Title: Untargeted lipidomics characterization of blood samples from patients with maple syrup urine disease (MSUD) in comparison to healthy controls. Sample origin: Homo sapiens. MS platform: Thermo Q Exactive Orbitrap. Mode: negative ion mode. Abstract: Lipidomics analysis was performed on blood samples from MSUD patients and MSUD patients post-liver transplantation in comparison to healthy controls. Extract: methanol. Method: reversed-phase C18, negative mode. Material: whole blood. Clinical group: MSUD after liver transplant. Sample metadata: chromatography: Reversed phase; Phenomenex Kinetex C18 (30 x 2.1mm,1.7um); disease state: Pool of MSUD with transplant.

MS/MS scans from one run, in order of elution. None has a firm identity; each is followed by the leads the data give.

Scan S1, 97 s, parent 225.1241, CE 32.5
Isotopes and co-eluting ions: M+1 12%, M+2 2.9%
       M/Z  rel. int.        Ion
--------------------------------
   225.124        100 C11H17N2O3- (precursor)
   182.118         26 C10H16NO2- (HNCO lost)
   130.080          4
    50.984          3
Assignment: Best ion formula, uncertain: C11H17N2O3-.
Ranked candidates for C11H18N2O3 [M-H]-: pentobarbital, CCCC(C)C1(CC)C(=O)NC(=O)NC1=O, p=0.27 | something else, p=0.73

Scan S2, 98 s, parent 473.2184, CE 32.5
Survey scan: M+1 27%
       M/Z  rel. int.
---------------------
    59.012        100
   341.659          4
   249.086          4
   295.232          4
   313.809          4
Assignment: Best ion formula, uncertain: C26H33O8-. A better scan would help confirm this. Much of the strong signal is not assigned to this ion.

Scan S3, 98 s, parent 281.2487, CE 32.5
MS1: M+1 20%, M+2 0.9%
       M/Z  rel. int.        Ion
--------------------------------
   281.248        100 C18H33O2- (precursor)
   199.169          3 C12H23O2- (C6H10 lost)
   192.818          2
Assignment: Ion formula C18H33O2-; adduct and structure open. A better scan would help confirm this.

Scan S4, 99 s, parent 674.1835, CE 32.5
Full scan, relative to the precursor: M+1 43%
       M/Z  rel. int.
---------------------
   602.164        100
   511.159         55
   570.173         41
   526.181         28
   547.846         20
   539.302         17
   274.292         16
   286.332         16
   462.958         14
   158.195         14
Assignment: Ranked ion formulas (unconfirmed): C30H32N3O15-, score 0.32.

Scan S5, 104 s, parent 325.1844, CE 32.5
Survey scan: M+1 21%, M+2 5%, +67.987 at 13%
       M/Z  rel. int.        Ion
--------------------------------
   325.184        100 C18H29O3S- (precursor)
   183.011          9 C8H7O3S- (C10H22 lost)
   197.027          4 C9H9O3S- (C9H20 lost)
   170.027          2
   177.065          2
Assignment: C18H29O3S-; most likely C18H30O3S as [M-H]-. No structure assigned. Class: Benzene and substituted derivatives. A better scan would help confirm this.
Ranked candidates for C18H30O3S [M-H]-: 4-dodecan-3-ylbenzenesulfonic acid, CCCCCCCCCC(CC)c1ccc(S(=O)(=O)O)cc1, p=0.16 | 4-dodecan-6-ylbenzenesulfonic acid, CCCCCCC(CCCCC)c1ccc(S(=O)(=O)O)cc1, p=0.11 | 4-dodecan-2-ylbenzenesulfonic acid, CCCCCCCCCCC(C)c1ccc(S(=O)(=O)O)cc1, p=0.06 | Dodecylbenzenesulfonic acid, CCCCCCCCCCCCc1ccc(S(=O)(=O)O)cc1, p=0.05 | something else, p=0.62

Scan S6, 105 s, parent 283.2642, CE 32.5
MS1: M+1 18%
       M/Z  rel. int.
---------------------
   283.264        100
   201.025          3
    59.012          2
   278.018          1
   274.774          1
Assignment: C18H35O2-; most likely C18H36O2 as [M-H]-. No structure assigned.

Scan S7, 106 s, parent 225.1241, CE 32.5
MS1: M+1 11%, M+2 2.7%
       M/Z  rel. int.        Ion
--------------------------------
   225.124        100 C11H17N2O3- (precursor)
   182.117         42 C10H16NO2- (HNCO lost)
    85.003          4
Assignment: [M-H]- of C11H18N2O3; best candidate, uncertain: pentobarbital, CCCC(C)C1(CC)C(=O)NC(=O)NC1=O. A better scan would help confirm this.
Ranked candidates for C11H18N2O3 [M-H]-: pentobarbital, CCCC(C)C1(CC)C(=O)NC(=O)NC1=O, p=0.53 | something else, p=0.47

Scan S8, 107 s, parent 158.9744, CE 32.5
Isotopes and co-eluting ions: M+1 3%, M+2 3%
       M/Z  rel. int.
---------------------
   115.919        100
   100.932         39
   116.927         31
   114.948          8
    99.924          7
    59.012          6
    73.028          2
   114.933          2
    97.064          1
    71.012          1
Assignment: Likely inorganic or metal-containing ion.

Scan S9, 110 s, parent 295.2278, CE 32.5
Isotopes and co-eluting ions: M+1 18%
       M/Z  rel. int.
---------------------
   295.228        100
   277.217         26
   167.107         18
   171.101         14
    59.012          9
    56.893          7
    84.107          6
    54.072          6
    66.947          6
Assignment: A weak lead: FA 18:2;O, C18H32O3, [M-H]-.

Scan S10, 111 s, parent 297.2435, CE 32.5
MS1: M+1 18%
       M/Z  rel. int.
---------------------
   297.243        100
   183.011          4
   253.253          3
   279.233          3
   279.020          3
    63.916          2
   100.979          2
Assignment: C18H33O3-; most likely C18H34O3 as [M-H]-. No structure assigned.

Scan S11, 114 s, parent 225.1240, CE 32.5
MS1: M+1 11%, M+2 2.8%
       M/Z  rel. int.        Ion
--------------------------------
   225.124        100 C11H17N2O3- (precursor)
   182.118         37 C10H16NO2- (HNCO lost)
    89.894          4
   127.928          4
Assignment: C11H17N2O3-; most likely C11H18N2O3 as [M-H]-. No structure assigned. A better scan would help confirm this.
Ranked candidates for C11H18N2O3 [M-H]-: pentobarbital, CCCC(C)C1(CC)C(=O)NC(=O)NC1=O, p=0.24 | Amobarbital, CCC1(CCC(C)C)C(=O)N=C(O)NC1=O, p=0.20 | 5-ethyl-5-pentan-3-yl-1,3-diazinane-2,4,6-trione, CCC(CC)C1(CC)C(=O)NC(=O)NC1=O, p=0.04 | 5-ethyl-5-(2-methylbutyl)-1,3-diazinane-2,4,6-trione, CCC(C)CC1(CC)C(=O)NC(=O)NC1=O, p=0.03 | something else, p=0.49

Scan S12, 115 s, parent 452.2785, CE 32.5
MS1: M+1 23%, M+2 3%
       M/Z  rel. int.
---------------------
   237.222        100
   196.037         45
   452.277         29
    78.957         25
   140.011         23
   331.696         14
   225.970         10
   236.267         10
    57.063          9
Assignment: Ranked ion formulas (unconfirmed): C21H43NO7P-, score 0.68. Top candidate: [M-H]- of C21H44NO7P. Under C21H43NO7P-: fragments: 237.222 C16H29O-, 196.037 C5H11NO5P-, 140.011 C2H7NO4P-.

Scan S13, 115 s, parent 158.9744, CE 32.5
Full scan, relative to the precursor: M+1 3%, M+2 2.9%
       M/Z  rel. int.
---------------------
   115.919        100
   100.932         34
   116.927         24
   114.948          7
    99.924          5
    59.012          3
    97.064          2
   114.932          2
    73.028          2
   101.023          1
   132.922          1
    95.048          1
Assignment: Likely inorganic or metal-containing ion.

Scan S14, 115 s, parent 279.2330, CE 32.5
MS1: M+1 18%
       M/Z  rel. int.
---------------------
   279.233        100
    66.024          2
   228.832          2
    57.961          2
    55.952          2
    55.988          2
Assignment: Best ion formula, uncertain: C18H31O2-.

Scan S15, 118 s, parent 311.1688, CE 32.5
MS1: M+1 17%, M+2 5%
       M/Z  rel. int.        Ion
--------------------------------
   311.169        100 C17H27O3S- (precursor)
   183.011         12 C8H7O3S- (C9H20 lost)
   278.281          2
   236.215          1
   133.111          1
Assignment: Best ion formula, uncertain: C17H27O3S-.
Ranked candidates for C17H28O3S [M-H]-: C11-LAS, CCCCCCC(CCCC)c1ccc(S(=O)(=O)O)cc1, p=0.19 | 4-undecan-3-ylbenzenesulfonic acid, CCCCCCCCC(CC)c1ccc(S(=O)(=O)O)cc1, p=0.04 | something else, p=0.77

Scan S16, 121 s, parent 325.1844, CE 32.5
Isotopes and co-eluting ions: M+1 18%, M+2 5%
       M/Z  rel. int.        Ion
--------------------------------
   325.184        100 C18H29O3S- (precursor)
   183.011         10 C8H7O3S- (C10H22 lost)
   198.034          1
    54.000          1
    65.000          1
    50.934          1
Assignment: Tentatively Dodecylbenzenesulfonic acid, CCCCCCCCCCCCc1ccc(S(=O)(=O)O)cc1 or a related isomer (C18H30O3S, [M-H]-). A better scan would help confirm this.
Ranked candidates for C18H30O3S [M-H]-: Dodecylbenzenesulfonic acid, CCCCCCCCCCCCc1ccc(S(=O)(=O)O)cc1, p=0.53 | 4-dodecan-3-ylbenzenesulfonic acid, CCCCCCCCCC(CC)c1ccc(S(=O)(=O)O)cc1, p=0.08 | 2-dodecylbenzenesulfonic acid, CCCCCCCCCCCCc1ccccc1S(=O)(=O)O, p=0.06 | 4-(4-methylundecan-4-yl)benzenesulfonic acid, CCCCCCCC(C)(CCC)c1ccc(S(=O)(=O)O)cc1, p=0.03 | something else, p=0.30

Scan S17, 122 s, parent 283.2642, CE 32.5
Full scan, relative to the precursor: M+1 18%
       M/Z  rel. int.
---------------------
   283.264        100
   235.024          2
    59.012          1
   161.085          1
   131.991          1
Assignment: C18H35O2-; most likely C18H36O2 as [M-H]-. No structure assigned.

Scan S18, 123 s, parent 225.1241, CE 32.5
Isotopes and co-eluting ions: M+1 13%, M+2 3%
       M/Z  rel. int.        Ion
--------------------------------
   225.124        100 C11H17N2O3- (precursor)
   182.118         40 C10H16NO2- (HNCO lost)
   136.917          4
   107.845          3
Assignment: C11H17N2O3-; most likely C11H18N2O3 as [M-H]-. No structure assigned. A better scan would help confirm this.
Ranked candidates for C11H18N2O3 [M-H]-: pentobarbital, CCCC(C)C1(CC)C(=O)NC(=O)NC1=O, p=0.24 | Amobarbital, CCC1(CCC(C)C)C(=O)N=C(O)NC1=O, p=0.20 | 5-ethyl-5-pentan-3-yl-1,3-diazinane-2,4,6-trione, CCC(CC)C1(CC)C(=O)NC(=O)NC1=O, p=0.04 | 5-ethyl-5-(2-methylbutyl)-1,3-diazinane-2,4,6-trione, CCC(C)CC1(CC)C(=O)NC(=O)NC1=O, p=0.03 | something else, p=0.49

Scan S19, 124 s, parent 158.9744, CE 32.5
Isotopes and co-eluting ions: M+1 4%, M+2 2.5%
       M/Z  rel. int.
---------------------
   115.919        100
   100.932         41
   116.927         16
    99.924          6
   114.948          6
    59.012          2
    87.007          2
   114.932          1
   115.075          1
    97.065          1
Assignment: Likely inorganic or metal-containing ion.

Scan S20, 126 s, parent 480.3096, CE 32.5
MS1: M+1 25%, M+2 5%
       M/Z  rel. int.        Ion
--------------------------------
   255.233        100 C16H31O2-
   242.079          4 C7H17NO6P-
   455.686          4
   157.859          4
    96.877          3
   328.205          3
   291.912          3
   254.886          3
    51.057          3
    50.016          3
Assignment: C23H47NO7P-; most likely C23H48NO7P as [M-H]-. No structure assigned. Class: Glycerophospholipids.
Ranked candidates for C23H48NO7P [M-H]-: CCCCCCCCCCCCCCCC(=O)OCC(O)COP(=O)(O)OCCN(C)C, p=0.38 | CCCCCCCCCCCCCCCC(=O)OC(COCC)COP(=O)(O)OCCN, p=0.04 | something else, p=0.58

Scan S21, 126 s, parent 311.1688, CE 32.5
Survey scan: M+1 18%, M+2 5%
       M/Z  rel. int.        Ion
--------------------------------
   311.169        100 C17H27O3S- (precursor)
   183.012         10 C8H7O3S- (C9H20 lost)
   124.157          1
Assignment: C17H27O3S-; most likely C17H28O3S as [M-H]-. No structure assigned. Class: Benzene and substituted derivatives. A better scan would help confirm this.
Ranked candidates for C17H28O3S [M-H]-: 4-undecan-3-ylbenzenesulfonic acid, CCCCCCCCC(CC)c1ccc(S(=O)(=O)O)cc1, p=0.12 | 4-undecan-6-ylbenzenesulfonic acid, CCCCCC(CCCCC)c1ccc(S(=O)(=O)O)cc1, p=0.10 | C11-LAS, CCCCCCC(CCCC)c1ccc(S(=O)(=O)O)cc1, p=0.06 | 4-undecan-2-ylbenzenesulfonic acid, CCCCCCCCCC(C)c1ccc(S(=O)(=O)O)cc1, p=0.06 | something else, p=0.66

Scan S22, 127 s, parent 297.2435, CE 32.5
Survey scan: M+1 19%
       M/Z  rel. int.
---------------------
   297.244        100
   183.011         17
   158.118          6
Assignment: Ion formula C18H33O3-; adduct and structure open. A better scan would help confirm this.
